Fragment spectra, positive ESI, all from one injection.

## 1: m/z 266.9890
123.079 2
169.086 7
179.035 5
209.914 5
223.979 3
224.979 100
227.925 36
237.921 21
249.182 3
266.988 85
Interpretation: Reads as inorganic or metal-containing ion. Estimated probability 0.80. Retention 34.4 min.

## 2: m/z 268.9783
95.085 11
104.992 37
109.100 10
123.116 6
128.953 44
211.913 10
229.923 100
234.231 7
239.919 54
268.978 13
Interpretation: Reads as inorganic or metal-containing ion. Estimated probability 0.80. Retention 34.5 min.

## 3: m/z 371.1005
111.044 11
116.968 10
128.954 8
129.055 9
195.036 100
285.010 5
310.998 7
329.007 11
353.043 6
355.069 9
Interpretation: Small ions: 129.055 C6H9O3+, 111.044 C6H7O2+. No formula scored well. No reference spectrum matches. Retention 34.5 min.

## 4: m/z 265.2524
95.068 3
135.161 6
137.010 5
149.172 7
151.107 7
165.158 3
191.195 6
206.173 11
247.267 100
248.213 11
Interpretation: Best ion formula, uncertain: C18H33O+. This ion alone may not settle the call. Much of the strong signal is not assigned to this ion. Retention 34.7 min.

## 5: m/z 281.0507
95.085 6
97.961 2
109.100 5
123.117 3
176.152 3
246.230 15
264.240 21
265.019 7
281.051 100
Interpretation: No formula scored well. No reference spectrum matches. Retention 34.8 min.

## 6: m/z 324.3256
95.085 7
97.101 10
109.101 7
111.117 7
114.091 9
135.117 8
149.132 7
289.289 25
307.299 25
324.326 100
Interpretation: Ion C21H42NO+, likely [M+H]+ of C21H41NO; structure open. Estimated probability 0.94. Retention 34.8 min.
Peaks:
  324.326: C21H42NO+ precursor
  307.299: C21H39O+
  289.289: C21H37+
  149.132: C11H17+
  135.117: C10H15+
  114.091: C6H12NO+
  111.117: C8H15+
  109.101: C8H13+
  97.101: C7H13+
  95.085: C7H11+

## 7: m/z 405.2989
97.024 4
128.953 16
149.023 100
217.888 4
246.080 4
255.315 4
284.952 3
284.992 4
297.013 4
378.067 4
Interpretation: Best ion formula, uncertain: C25H41O4+. Estimated probability 0.57. Retention 35.1 min.
Peaks:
  149.023: C8H5O3+

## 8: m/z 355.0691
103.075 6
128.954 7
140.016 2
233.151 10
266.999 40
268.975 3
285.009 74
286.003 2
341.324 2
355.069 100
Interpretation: Reads as siloxane background ion. Estimated probability 0.95. Retention 35.2 min.

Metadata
Source: Homo sapiens
Mass spectrometer: LTQ Orbitrap Velos
Study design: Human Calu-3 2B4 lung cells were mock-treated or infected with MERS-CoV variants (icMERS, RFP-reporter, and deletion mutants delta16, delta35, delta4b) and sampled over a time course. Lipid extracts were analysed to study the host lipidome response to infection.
Method: lipidomics, positive mode
Time: 7 hours
Material: Calu-3 2B4 cells
Treatment: icMERS-CoV infection
Study: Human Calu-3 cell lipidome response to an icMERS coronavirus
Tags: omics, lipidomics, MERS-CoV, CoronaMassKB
